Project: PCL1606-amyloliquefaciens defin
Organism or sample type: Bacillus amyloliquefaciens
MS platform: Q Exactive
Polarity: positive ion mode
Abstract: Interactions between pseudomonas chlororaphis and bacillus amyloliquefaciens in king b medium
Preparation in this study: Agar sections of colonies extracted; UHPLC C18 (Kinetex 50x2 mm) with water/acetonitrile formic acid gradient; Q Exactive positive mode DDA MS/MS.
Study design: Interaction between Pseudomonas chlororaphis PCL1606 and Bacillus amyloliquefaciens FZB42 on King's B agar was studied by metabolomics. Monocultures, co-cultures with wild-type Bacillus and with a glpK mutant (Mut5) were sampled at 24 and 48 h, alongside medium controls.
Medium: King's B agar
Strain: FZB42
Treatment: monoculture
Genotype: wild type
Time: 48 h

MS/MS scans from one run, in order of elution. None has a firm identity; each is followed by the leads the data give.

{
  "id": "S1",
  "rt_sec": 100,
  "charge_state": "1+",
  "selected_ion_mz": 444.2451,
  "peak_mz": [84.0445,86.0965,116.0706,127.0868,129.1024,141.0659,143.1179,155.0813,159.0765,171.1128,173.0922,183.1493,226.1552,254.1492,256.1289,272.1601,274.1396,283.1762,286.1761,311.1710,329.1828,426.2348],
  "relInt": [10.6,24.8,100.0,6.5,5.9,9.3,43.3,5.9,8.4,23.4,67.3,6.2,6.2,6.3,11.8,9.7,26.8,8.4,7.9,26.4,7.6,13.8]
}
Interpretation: Mass differences fit H2O to 426.2348. Tentative formulas, best first: C19H34N5O7+ 0.67. If right, neutral C19H33N5O7, [M+H]+. Assuming C19H34N5O7+: main product ions: 426.2348 C19H32N5O6+, 329.1828 C14H25N4O5+, 311.1710 C14H23N4O4+, 286.1761 C13H24N3O4+, 274.1396 C11H20N3O5+, 272.1601 C12H22N3O4+, 256.1289 C11H18N3O4+, 254.1492 C12H20N3O3+, 226.1552 C11H20N3O2+, 183.1493 C10H19N2O+, 173.0922 C7H13N2O3+, 171.1128 C8H15N2O2+, 159.0765 C6H11N2O3+, 155.0813 C7H11N2O2+, 143.1179 C7H15N2O+, 141.0659 C6H9N2O2+, 129.1024 C6H13N2O+, 127.0868 C6H11N2O+, 116.0706 C5H10NO2+, 86.0965 C5H12N+, 84.0445 C4H6NO+. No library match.

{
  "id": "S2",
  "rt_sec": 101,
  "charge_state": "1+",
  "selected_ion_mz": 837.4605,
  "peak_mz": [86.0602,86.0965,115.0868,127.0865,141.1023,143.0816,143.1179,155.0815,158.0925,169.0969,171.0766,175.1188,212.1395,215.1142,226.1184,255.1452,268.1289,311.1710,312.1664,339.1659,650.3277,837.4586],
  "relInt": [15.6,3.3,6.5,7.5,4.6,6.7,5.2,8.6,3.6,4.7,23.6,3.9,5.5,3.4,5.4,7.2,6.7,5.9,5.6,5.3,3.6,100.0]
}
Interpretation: Ion C36H61N12O11+, likely [M+H]+ of C36H60N12O11; structure open. Estimated probability 0.80.
Peak assignments: 837.4586: precursor; 268.1289: C12H18N3O4+; 255.1452: C11H19N4O3+; 226.1184: C10H16N3O3+; 215.1142: C8H15N4O3+; 212.1395: C10H18N3O2+; 175.1188: C6H15N4O2+; 171.0766: C7H11N2O3+; 169.0969: C8H13N2O2+; 158.0925: C6H12N3O2+; 155.0815: C7H11N2O2+; 143.1179: C7H15N2O+; 143.0816: C6H11N2O2+; 141.1023: C7H13N2O+; 127.0865: C6H11N2O+; 115.0868: C5H11N2O+; 86.0965: C5H12N+; 86.0602: C4H8NO+

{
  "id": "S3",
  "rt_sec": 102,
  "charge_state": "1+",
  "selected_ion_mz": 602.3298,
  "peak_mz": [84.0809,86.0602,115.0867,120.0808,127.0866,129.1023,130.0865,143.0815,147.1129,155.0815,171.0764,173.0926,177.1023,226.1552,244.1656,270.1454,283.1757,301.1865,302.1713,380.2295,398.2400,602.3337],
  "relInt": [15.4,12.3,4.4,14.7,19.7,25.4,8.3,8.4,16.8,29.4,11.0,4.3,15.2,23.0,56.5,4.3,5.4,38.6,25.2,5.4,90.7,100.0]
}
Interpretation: Low-mass fragments fit 171.0764 C7H11N2O3+, 155.0815 C7H11N2O2+, 147.1129 C6H15N2O2+, 143.0815 C6H11N2O2+, 130.0865 C6H12NO2+, 129.1023 C6H13N2O+, 127.0866 C6H11N2O+, 120.0808 C8H10N+, 86.0602 C4H8NO+, 84.0809 C5H10N+. Commonly read as 120.0808 (phenylalanine immonium), 84.0809 (lysine or pipecolate immonium), though other structures fit. Formula: undetermined. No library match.

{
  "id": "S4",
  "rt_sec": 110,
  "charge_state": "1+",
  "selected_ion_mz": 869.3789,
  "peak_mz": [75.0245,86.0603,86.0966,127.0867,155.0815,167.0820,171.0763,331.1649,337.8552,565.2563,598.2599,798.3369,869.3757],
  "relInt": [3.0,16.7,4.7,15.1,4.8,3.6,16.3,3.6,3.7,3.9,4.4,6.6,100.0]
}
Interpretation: Low-mass fragments fit 171.0763 C7H11N2O3+, 167.0820 C8H11N2O2+, 155.0815 C7H11N2O2+, 127.0867 C6H11N2O+, 86.0966 C5H12N+, 86.0603 C4H8NO+. Commonly read as 86.0966 (leucine or isoleucine immonium), though other structures fit. Formula: undetermined. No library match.

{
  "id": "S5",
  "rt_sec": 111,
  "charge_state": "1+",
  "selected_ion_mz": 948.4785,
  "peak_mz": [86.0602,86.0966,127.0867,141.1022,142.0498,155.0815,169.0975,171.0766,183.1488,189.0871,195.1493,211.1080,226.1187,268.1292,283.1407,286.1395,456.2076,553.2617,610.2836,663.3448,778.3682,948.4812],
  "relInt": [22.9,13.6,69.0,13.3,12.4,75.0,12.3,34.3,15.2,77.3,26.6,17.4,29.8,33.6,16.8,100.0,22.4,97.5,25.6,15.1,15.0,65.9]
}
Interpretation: Low-mass fragments fit 171.0766 C7H11N2O3+, 169.0975 C8H13N2O2+, 155.0815 C7H11N2O2+, 142.0498 C6H8NO3+, 141.1022 C7H13N2O+, 127.0867 C6H11N2O+, 86.0966 C5H12N+, 86.0602 C4H8NO+. Formula: undetermined. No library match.

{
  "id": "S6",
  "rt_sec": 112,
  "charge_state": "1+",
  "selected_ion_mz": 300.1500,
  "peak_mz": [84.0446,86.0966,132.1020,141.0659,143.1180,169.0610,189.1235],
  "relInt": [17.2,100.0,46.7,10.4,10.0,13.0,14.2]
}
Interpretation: Low-mass fragments fit 143.1180 C7H15N2O+, 141.0659 C6H9N2O2+, 86.0966 C5H12N+, 84.0446 C4H6NO+. Commonly read as 86.0966 (leucine or isoleucine immonium), 84.0446 (glutamate or glutamine fragment), though other structures fit. Formula: undetermined. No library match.

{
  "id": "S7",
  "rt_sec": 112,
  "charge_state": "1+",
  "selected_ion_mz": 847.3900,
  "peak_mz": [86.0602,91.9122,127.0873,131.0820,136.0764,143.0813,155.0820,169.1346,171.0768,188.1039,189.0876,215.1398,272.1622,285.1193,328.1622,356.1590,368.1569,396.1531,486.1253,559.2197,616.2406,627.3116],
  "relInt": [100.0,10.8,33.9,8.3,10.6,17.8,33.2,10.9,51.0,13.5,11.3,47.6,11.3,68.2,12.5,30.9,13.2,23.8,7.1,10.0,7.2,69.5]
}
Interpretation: Low-mass fragments fit 171.0768 C7H11N2O3+, 155.0820 C7H11N2O2+, 143.0813 C6H11N2O2+, 131.0820 C5H11N2O2+, 127.0873 C6H11N2O+, 86.0602 C4H8NO+. Formula: undetermined. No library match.

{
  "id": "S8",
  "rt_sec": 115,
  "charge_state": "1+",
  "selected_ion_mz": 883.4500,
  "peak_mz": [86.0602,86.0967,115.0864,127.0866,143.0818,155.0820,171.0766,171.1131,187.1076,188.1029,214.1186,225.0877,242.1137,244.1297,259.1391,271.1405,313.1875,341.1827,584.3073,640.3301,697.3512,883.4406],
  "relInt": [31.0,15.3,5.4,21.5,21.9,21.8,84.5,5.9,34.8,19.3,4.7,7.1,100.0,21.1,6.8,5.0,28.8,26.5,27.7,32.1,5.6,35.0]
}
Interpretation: Best ion formula, uncertain: C38H63N10O14+. Estimated probability 0.52.
Peak assignments: 697.3512: C30H49N8O11+; 271.1405: C11H19N4O4+; 242.1137: C10H16N3O4+; 214.1186: C9H16N3O3+; 188.1029: C7H14N3O3+; 187.1076: C8H15N2O3+; 171.1131: C8H15N2O2+; 171.0766: C7H11N2O3+; 155.0820: C7H11N2O2+; 143.0818: C6H11N2O2+; 127.0866: C6H11N2O+; 115.0864: C5H11N2O+; 86.0967: C5H12N+; 86.0602: C4H8NO+

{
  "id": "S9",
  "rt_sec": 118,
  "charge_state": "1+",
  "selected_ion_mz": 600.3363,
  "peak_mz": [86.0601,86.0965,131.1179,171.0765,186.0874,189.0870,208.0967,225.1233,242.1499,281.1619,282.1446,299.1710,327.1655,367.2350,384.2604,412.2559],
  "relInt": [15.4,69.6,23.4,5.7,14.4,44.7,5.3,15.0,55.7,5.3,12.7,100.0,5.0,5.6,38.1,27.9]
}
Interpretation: Best ion formula, uncertain: C26H46N7O9+. Another ion of the same compound would help confirm this. Estimated probability 0.65.
Peak assignments: 367.2350: C18H31N4O4+; 282.1446: C13H20N3O4+; 281.1619: C13H21N4O3+; 242.1499: C11H20N3O3+; 225.1233: C11H17N2O3+; 208.0967: C11H14NO3+; 189.0870: C7H13N2O4+; 186.0874: C7H12N3O3+; 171.0765: C7H11N2O3+; 131.1179: C6H15N2O+; 86.0965: C5H12N+; 86.0601: C4H8NO+

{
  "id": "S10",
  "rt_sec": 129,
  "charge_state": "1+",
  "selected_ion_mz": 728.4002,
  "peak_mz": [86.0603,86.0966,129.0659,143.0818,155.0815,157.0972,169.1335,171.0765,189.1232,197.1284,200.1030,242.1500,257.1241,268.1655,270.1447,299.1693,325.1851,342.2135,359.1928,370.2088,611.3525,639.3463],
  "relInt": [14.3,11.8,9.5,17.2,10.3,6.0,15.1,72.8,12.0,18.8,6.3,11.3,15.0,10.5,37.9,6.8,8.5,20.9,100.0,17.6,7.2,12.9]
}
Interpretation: Low-mass fragments fit 171.0765 C7H11N2O3+, 169.1335 C9H17N2O+, 157.0972 C7H13N2O2+, 155.0815 C7H11N2O2+, 143.0818 C6H11N2O2+, 129.0659 C5H9N2O2+, 86.0966 C5H12N+, 86.0603 C4H8NO+. Formula: undetermined. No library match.

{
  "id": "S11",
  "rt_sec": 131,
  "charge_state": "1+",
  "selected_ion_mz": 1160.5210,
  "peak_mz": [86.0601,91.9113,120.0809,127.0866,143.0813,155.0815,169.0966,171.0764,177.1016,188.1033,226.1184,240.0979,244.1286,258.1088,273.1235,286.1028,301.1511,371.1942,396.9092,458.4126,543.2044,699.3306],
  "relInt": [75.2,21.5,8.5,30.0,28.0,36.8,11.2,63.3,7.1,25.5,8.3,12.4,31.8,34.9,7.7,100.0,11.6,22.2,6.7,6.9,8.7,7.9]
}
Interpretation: Low-mass fragments fit 171.0764 C7H11N2O3+, 155.0815 C7H11N2O2+, 143.0813 C6H11N2O2+, 127.0866 C6H11N2O+, 120.0809 C8H10N+, 86.0601 C4H8NO+. Formula: undetermined. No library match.

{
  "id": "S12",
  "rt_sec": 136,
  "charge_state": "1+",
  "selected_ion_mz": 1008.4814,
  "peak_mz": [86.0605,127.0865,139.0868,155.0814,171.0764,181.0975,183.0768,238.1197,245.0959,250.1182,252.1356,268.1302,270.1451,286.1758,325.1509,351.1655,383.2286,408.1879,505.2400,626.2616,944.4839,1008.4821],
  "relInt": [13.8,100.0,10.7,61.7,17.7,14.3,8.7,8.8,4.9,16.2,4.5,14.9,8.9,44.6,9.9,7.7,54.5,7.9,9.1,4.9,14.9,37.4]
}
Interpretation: Low-mass fragments fit 171.0764 C7H11N2O3+, 155.0814 C7H11N2O2+, 139.0868 C7H11N2O+, 127.0865 C6H11N2O+, 86.0605 C4H8NO+. Formula: undetermined. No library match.

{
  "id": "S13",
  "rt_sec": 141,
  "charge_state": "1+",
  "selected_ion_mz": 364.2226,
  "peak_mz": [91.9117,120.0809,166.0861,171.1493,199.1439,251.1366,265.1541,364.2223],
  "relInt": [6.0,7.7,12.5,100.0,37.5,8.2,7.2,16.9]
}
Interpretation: [M+H]+ of C19H29N3O4; probably Val-Val-Phe, CC(C)C(N)C(=O)NC(C(=O)NC(Cc1ccccc1)C(=O)O)C(C)C or a near isomer. Estimated probability 0.75.
Structure candidates for C19H29N3O4 [M+H]+, most likely first: Val-Val-Phe, CC(C)C(N)C(=O)NC(C(=O)NC(Cc1ccccc1)C(=O)O)C(C)C (0.75); other (0.25)
Peak assignments: 364.2223: precursor; 265.1541: C14H21N2O3+ (C5H9NO lost); 199.1439: C10H19N2O2+; 171.1493: C9H19N2O+; 166.0861: C9H12NO2+; 120.0809: C8H10N+

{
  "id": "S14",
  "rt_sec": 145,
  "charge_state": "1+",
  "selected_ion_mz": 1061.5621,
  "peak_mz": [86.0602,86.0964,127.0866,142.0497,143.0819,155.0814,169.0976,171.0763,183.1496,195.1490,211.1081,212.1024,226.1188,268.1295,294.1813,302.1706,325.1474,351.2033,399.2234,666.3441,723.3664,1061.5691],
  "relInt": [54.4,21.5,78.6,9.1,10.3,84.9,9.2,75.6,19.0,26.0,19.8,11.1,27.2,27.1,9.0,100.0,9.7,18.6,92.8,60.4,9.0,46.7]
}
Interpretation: Low-mass fragments fit 171.0763 C7H11N2O3+, 169.0976 C8H13N2O2+, 155.0814 C7H11N2O2+, 143.0819 C6H11N2O2+, 142.0497 C6H8NO3+, 127.0866 C6H11N2O+, 86.0964 C5H12N+, 86.0602 C4H8NO+. Commonly read as 86.0964 (leucine or isoleucine immonium), though other structures fit. Formula: undetermined. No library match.

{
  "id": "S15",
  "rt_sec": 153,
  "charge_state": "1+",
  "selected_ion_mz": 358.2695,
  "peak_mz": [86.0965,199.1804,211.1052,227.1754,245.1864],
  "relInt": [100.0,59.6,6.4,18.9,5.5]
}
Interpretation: Ion C18H36N3O4+, likely [M+H]+ of C18H35N3O4; structure open. Estimated probability 0.98.
Structure candidates for C18H35N3O4 [M+H]+, most likely first: Leu-leu-leu, CC(C)CC(N)C(=O)NC(CC(C)C)C(=O)NC(CC(C)C)C(=O)O (0.15); Ile-Ile-Ile, CCC(C)C(N)C(=O)NC(C(=O)NC(C(=O)O)C(C)CC)C(C)CC (0.04); other (0.81)
Peak assignments: 245.1864: C12H25N2O3+; 227.1754: C12H23N2O2+; 199.1804: C11H23N2O+; 86.0965: C5H12N+

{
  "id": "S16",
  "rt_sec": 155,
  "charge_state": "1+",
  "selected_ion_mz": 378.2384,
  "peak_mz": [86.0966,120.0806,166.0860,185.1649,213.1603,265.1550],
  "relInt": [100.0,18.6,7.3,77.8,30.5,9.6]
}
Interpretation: [M+H]+ of C20H31N3O4; a weak lead is Ile-Val-Phe, CCC(C)C(N)C(=O)NC(C(=O)NC(Cc1ccccc1)C(=O)O)C(C)C or something close to it. Estimated probability 0.52.
Structure candidates for C20H31N3O4 [M+H]+, most likely first: Ile-Val-Phe, CCC(C)C(N)C(=O)NC(C(=O)NC(Cc1ccccc1)C(=O)O)C(C)C (0.13); Leu-Val-Phe, CC(C)CC(N)C(=O)NC(C(=O)NC(Cc1ccccc1)C(=O)O)C(C)C (0.10); Val-Leu-Phe, CC(C)CC(NC(=O)C(N)C(C)C)C(=O)NC(Cc1ccccc1)C(=O)O (0.07); Val-Ile-Phe, CCC(C)C(NC(=O)C(N)C(C)C)C(=O)NC(Cc1ccccc1)C(=O)O (0.06); other (0.64)
Peak assignments: 265.1550: C14H21N2O3+; 213.1603: C11H21N2O2+; 185.1649: C10H21N2O+; 166.0860: C9H12NO2+; 120.0806: C8H10N+; 86.0966: C5H12N+

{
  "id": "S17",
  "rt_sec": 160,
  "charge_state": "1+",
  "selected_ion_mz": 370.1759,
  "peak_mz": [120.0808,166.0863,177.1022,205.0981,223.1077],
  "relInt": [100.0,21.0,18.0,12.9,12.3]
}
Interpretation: [M+H]+ of C20H23N3O4; probably Phe-Gly-Phe, NC(Cc1ccccc1)C(=O)NCC(=O)NC(Cc1ccccc1)C(=O)O or a near isomer. Estimated probability 0.77.
Structure candidates for C20H23N3O4 [M+H]+, most likely first: Phe-Gly-Phe, NC(Cc1ccccc1)C(=O)NCC(=O)NC(Cc1ccccc1)C(=O)O (0.77); other (0.23)
Peak assignments: 223.1077: C11H15N2O3+; 205.0981: C11H13N2O2+; 177.1022: C10H13N2O+; 166.0863: C9H12NO2+; 120.0808: C8H10N+

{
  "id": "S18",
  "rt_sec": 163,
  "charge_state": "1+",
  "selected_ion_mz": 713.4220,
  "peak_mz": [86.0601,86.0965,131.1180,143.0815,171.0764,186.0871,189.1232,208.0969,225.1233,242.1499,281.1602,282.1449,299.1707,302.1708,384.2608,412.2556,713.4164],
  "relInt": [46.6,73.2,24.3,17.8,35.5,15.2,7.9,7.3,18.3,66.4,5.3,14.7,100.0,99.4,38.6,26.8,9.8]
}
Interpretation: Low-mass fragments fit 171.0764 C7H11N2O3+, 143.0815 C6H11N2O2+, 131.1180 C6H15N2O+, 86.0965 C5H12N+, 86.0601 C4H8NO+. Commonly read as 86.0965 (leucine or isoleucine immonium), though other structures fit. Formula: undetermined. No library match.

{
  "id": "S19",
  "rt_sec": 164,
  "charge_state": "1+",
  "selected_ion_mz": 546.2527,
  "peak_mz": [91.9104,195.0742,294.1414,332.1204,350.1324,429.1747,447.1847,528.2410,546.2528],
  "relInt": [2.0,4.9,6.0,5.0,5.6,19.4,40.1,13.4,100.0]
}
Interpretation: Ion C24H37N5NaO8+, likely [M+Na]+ of C24H37N5O8; structure open. Estimated probability 0.76.
Peak assignments: 546.2528: precursor; 447.1847: C19H28N4NaO7+ (C5H9NO lost); 429.1747: C19H26N4NaO6+; 350.1324: C14H21N3NaO6+; 332.1204: C11H18N5O7+; 294.1414: C9H20N5O6+; 195.0742: C7H12N2NaO3+

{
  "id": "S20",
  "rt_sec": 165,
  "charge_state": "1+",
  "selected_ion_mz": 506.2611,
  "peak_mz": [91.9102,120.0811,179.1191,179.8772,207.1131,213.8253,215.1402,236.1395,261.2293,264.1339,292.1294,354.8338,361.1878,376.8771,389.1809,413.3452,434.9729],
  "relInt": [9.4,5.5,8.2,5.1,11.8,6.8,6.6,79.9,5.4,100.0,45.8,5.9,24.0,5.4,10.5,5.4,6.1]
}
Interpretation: Best ion formula, uncertain: C24H36N5O7+. Estimated probability 0.78.
Peak assignments: 389.1809: C19H25N4O5+; 361.1878: C18H25N4O4+; 292.1294: C14H18N3O4+; 264.1339: C13H18N3O3+; 261.2293: C12H29N4O2+; 236.1395: C12H18N3O2+; 207.1131: C11H15N2O2+; 120.0811: C8H10N+

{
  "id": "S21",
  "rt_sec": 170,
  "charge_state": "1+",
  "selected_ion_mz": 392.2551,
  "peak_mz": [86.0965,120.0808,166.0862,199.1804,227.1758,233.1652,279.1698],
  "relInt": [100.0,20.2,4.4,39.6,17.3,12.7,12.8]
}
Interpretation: [M+H]+ of C21H33N3O4; a weak lead is Leu-Ile-Phe, CCC(C)C(NC(=O)C(N)CC(C)C)C(=O)NC(Cc1ccccc1)C(=O)O or something close to it. Estimated probability 0.52.
Structure candidates for C21H33N3O4 [M+H]+, most likely first: Leu-Leu-Phe, CC(C)CC(N)C(=O)NC(CC(C)C)C(=O)NC(Cc1ccccc1)C(=O)O (0.14); Ile-Leu-Phe, CCC(C)C(N)C(=O)NC(CC(C)C)C(=O)NC(Cc1ccccc1)C(=O)O (0.05); Ile-Ile-Phe, CCC(C)C(N)C(=O)NC(C(=O)NC(Cc1ccccc1)C(=O)O)C(C)CC (0.04); Leu-Ile-Phe, CCC(C)C(NC(=O)C(N)CC(C)C)C(=O)NC(Cc1ccccc1)C(=O)O (0.03); other (0.74)
Peak assignments: 279.1698: C15H23N2O3+; 233.1652: C14H21N2O+; 227.1758: C12H23N2O2+; 199.1804: C11H23N2O+; 166.0862: C9H12NO2+; 120.0808: C8H10N+; 86.0965: C5H12N+

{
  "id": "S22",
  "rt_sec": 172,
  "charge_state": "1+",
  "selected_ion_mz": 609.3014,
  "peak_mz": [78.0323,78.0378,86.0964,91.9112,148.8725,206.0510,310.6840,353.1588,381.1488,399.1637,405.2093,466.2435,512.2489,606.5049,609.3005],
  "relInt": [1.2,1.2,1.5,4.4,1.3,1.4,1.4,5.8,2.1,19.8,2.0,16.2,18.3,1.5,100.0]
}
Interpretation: Ion C29H42N6NaO7+, likely [M+Na]+ of C29H42N6O7; structure open. Estimated probability 0.82.
Peak assignments: 609.3005: precursor; 405.2093: C15H29N6O7+; 86.0964: C5H12N+; 78.0323: C3H5NNa+
